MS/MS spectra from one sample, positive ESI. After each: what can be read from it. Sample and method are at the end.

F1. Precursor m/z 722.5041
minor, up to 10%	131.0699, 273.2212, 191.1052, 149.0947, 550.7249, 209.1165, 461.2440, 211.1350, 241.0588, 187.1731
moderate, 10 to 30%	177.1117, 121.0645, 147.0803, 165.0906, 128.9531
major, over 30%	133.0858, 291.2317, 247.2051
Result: [M+NH4]+ of C37H68O12; a weak lead is CCCCCCCCCc1ccc(OCCOCCOCCOCCOCCOCCOCCOCCOCCOCCOCCO)cc1 or something close to it. Likely class: Phenol ethers. RT = 922 s.
Peaks: 121.0645 C8H9O+; 131.0699 C6H11O3+; 133.0858 C6H13O3+; 147.0803 C10H11O+; 165.0906 C10H13O2+; 177.1117 C8H17O4+; 247.2051 C17H27O+; 273.2212 C19H29O+; 291.2317 C19H31O2+
Chance of each structure for C37H68O12 [M+NH4]+: CCCCCCCCCc1ccc(OCCOCCOCCOCCOCCOCCOCCOCCOCCOCCOCCO)cc1, p=0.39; CCCCCCC(C)(C)c1ccc(OCCOCCOCCOCCOCCOCCOCCOCCOCCOCCOCCO)cc1, p=0.05; CCC(C)CCC(CC)c1ccc(OCCOCCOCCOCCOCCOCCOCCOCCOCCOCCOCCO)cc1, p=0.05; CCCCCC(C)(CC)c1ccc(OCCOCCOCCOCCOCCOCCOCCOCCOCCOCCOCCO)cc1, p=0.04; not listed, p=0.47

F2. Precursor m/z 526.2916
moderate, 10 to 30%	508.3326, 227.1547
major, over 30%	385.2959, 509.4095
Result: Best ion formula, uncertain: C27H45NO7P+. This scan alone may not settle the call. RT = 924 s

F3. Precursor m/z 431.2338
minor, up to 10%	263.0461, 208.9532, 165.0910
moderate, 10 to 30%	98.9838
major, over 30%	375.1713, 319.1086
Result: Mass differences fit C4H8 to 375.1713. Ranked ion formulas (unconfirmed): C25H36O4P+ (82% of fragment height). The first would be C25H35O4P as [M+H]+. Under C25H36O4P+: peaks explained: 375.1713 C21H28O4P+, 319.1086 C17H20O4P+, 263.0461 C13H12O4P+, 98.9838 H4O4P+. RT = 926 s

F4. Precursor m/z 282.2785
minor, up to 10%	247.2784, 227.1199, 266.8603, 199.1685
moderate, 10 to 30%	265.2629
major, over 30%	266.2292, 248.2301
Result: Best ion formula, uncertain: C18H36NO+. Some main peaks are unassigned, so the spectrum may be mixed. RT = 936 s

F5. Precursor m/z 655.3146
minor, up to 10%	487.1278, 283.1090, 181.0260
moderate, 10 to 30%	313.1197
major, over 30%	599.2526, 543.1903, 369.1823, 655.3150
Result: Mass differences fit C4H8 to 599.2526. Ranked ion formulas (unconfirmed): C40H44N2NaO5+ (100% of fragment height). RT = 938 s

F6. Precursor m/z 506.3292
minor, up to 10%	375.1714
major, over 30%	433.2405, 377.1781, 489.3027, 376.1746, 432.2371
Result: Mass differences fit NH3 to 489.3027. Ranked ion formulas (unconfirmed): C29H48NO4S+ (47% of fragment height); C23H49NNaO9+ (50% of fragment height). RT = 939 s

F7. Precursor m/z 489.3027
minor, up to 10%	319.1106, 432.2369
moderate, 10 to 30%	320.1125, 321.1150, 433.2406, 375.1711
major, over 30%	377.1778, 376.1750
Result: Best ion formula, uncertain: C29H44O4P+. What was isolated is the M+2 isotope of that ion. RT = 940 s

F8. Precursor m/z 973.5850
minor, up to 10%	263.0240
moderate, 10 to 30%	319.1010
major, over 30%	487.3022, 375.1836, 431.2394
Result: Best ion formula, uncertain: C58H87O8P2+. This scan alone may not settle the call. RT = 945 s

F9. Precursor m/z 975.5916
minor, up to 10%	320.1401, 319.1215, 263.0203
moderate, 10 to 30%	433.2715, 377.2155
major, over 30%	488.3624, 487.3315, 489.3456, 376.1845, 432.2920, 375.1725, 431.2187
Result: Best ion formula, uncertain: C58H87O8P2+. What was isolated is the M+2 isotope of that ion. RT = 946 s

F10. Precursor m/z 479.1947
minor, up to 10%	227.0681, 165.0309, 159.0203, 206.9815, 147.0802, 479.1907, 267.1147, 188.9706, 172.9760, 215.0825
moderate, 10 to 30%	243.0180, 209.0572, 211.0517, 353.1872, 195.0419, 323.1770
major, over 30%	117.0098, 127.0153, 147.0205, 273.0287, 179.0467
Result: Ion C21H37O8P2+, likely [M+H]+ of C21H36O8P2; structure open. RT = 955 s.
Peaks: 127.0153 C2H8O4P+; 147.0205 C5H8O3P+; 147.0802 C10H11O+; 159.0203 C6H8O3P+; 165.0309 C5H10O4P+; 179.0467 C6H12O4P+; 195.0419 C6H12O5P+; 206.9815 C2H9O7P2+; 209.0572 C7H14O5P+; 211.0517 C10H12O3P+; 243.0180 C6H13O6P2+; 267.1147 C14H20O3P+; 273.0287 C7H15O7P2+; 323.1770 C18H28O3P+; 353.1872 C19H30O4P+; 479.1907 precursor
Chance of each structure for C21H36O8P2 [M+H]+: COP(=O)(OC)OCC1(CO)COP(Oc2ccc(C(C)(C)C)cc2C(C)(C)C)OC1 (in silico), p=0.13; not listed, p=0.87

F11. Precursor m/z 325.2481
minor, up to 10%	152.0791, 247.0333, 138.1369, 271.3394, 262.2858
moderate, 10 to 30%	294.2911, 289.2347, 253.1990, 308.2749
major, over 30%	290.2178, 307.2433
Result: Best ion formula, uncertain: C18H33N2O3+. This scan alone may not settle the call. Some main peaks are unassigned, so the spectrum may be mixed. RT = 964 s

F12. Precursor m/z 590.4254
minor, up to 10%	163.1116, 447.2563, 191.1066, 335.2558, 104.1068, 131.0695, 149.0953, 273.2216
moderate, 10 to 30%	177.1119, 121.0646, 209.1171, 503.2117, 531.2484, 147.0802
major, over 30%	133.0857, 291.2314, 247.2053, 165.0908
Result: [M+NH4]+ of C31H56O9; a weak lead is CCCCCCCCCc1ccc(OCCOCCOCCOCCOCCOCCOCCOCCO)cc1 or something close to it. Likely class: Phenol ethers. RT = 964 s.
Peaks: 121.0646 C8H9O+; 131.0695 C6H11O3+; 147.0802 C10H11O+; 149.0953 C10H13O+; 163.1116 C11H15O+; 165.0908 C10H13O2+; 191.1066 C12H15O2+; 209.1171 C12H17O3+; 247.2053 C17H27O+; 291.2314 C19H31O2+
Chance of each structure for C31H56O9 [M+NH4]+: CCCCCCCCCc1ccc(OCCOCCOCCOCCOCCOCCOCCOCCO)cc1, p=0.40; CCCCCCC(C)(C)c1ccc(OCCOCCOCCOCCOCCOCCOCCOCCO)cc1, p=0.08; CCCCC(CCCC)c1ccc(OCCOCCOCCOCCOCCOCCOCCOCCO)cc1, p=0.04; CCC(C)CCC(CC)c1ccc(OCCOCCOCCOCCOCCOCCOCCOCCO)cc1, p=0.04; not listed, p=0.44

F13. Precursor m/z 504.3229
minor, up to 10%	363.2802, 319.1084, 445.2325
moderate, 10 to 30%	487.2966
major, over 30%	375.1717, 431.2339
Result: Best ion formula, uncertain: C29H47NO4P+. RT = 966 s.
Peaks: 319.1084 C17H20O4P+; 375.1717 C21H28O4P+; 431.2339 C25H36O4P+ loss of C4H11N; 487.2966 C29H44O4P+ loss of NH3
Chance of each structure for C29H43O4P [M+NH4]+: CC(C)(C)c1cc2c(c(C(C)(C)C)c1)OP(=O)(O)Oc1c(cc(C(C)(C)C)cc1C(C)(C)C)C2, p=0.47; not listed, p=0.53

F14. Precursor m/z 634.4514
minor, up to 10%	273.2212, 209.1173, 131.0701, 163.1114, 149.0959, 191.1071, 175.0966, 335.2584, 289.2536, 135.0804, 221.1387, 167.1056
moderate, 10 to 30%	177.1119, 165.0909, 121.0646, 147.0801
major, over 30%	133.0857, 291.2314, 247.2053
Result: Tentatively Nonoxynol-9, CCCCCCCCCc1ccc(OCCOCCOCCOCCOCCOCCOCCOCCOCCO)cc1 (C33H60O10, [M+NH4]+). Likely class: Phenol ethers. RT = 968 s.
Peaks: 121.0646 C8H9O+; 131.0701 C6H11O3+; 133.0857 C6H13O3+; 135.0804 C9H11O+; 147.0801 C10H11O+; 149.0959 C10H13O+; 163.1114 C11H15O+; 165.0909 C10H13O2+; 175.0966 C8H15O4+; 177.1119 C8H17O4+; 191.1071 C12H15O2+; 209.1173 C12H17O3+; 247.2053 C17H27O+; 273.2212 C19H29O+; 291.2314 C19H31O2+; 335.2584 C21H35O3+
Chance of each structure for C33H60O10 [M+NH4]+: Nonoxynol-9, CCCCCCCCCc1ccc(OCCOCCOCCOCCOCCOCCOCCOCCOCCO)cc1, p=0.66; CCC(C)CC(C)(CC)c1ccc(OCCOCCOCCOCCOCCOCCOCCOCCOCCO)cc1, p=0.06; CCC(C)CCC(CC)c1ccc(OCCOCCOCCOCCOCCOCCOCCOCCOCCO)cc1, p=0.05; CCCCCCC(C)(C)c1ccc(OCCOCCOCCOCCOCCOCCOCCOCCOCCO)cc1, p=0.04; not listed, p=0.19

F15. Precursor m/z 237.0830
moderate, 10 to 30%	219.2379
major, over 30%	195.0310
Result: Reads as calcium adduct ion (CaC8H21O3S+). This scan alone may not settle the call. RT = 971 s

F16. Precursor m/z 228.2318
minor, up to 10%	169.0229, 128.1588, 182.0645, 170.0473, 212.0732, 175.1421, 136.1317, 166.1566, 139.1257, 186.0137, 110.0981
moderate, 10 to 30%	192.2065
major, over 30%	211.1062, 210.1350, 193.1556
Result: Best ion formula, uncertain: C14H30NO+. This scan alone may not settle the call. RT = 975 s

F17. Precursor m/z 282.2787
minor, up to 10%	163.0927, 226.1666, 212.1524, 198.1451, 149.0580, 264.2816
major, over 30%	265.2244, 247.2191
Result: Composition C18H36NO+; not identified further. This scan alone may not settle the call. Some main peaks are unassigned, so the spectrum may be mixed. RT = 977 s

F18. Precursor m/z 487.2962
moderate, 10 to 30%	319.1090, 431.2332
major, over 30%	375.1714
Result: Tentatively CC(C)(C)c1cc2c(c(C(C)(C)C)c1)OP(=O)(O)Oc1c(cc(C(C)(C)C)cc1C(C)(C)C)C2 (C29H43O4P, [M+H]+). Likely class: Organic phosphoric acids and derivatives. RT = 978 s.
Peaks: 319.1090 C17H20O4P+; 375.1714 C21H28O4P+; 431.2332 C25H36O4P+ loss of C4H8
Chance of each structure for C29H43O4P [M+H]+: CC(C)(C)c1cc2c(c(C(C)(C)C)c1)OP(=O)(O)Oc1c(cc(C(C)(C)C)cc1C(C)(C)C)C2, p=0.53; CC(C)(C)c1ccc2c(C(C)(C)C)c1Cc1c(C(C)(C)C)ccc(c1C(C)(C)C)OP(=O)(O)O2, p=0.04; COP1(=O)Oc2c(cc(C(C)(C)C)cc2C(C)(C)C)-c2cc(C(C)(C)C)cc(C(C)(C)C)c2O1, p=0.04; CC(C)(C)c1cc2c(c(C(C)(C)C)c1)Cc1c(cc(C(C)(C)C)cc1C(C)(C)C)OP(=O)(O)O2, p=0.04; not listed, p=0.35

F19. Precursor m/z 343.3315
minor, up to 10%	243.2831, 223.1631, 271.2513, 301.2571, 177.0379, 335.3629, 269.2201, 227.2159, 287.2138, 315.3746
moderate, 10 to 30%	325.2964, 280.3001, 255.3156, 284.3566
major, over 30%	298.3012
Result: Best ion formula, uncertain: C20H43N2O2+. This scan alone may not settle the call. RT = 981 s

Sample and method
Organism or sample type: Homo sapiens
Instrument: LTQ Orbitrap Velos
Study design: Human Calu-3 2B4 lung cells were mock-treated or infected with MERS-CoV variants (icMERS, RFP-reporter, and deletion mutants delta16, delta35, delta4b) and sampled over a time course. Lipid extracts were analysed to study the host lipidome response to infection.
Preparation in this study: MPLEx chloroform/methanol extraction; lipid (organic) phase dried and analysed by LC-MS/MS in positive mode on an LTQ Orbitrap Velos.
This injection: material: Calu-3 2B4 cells; method: lipidomics, positive mode; treatment: MERS-CoV delta16 mutant infection; time: 3 hours
Dataset: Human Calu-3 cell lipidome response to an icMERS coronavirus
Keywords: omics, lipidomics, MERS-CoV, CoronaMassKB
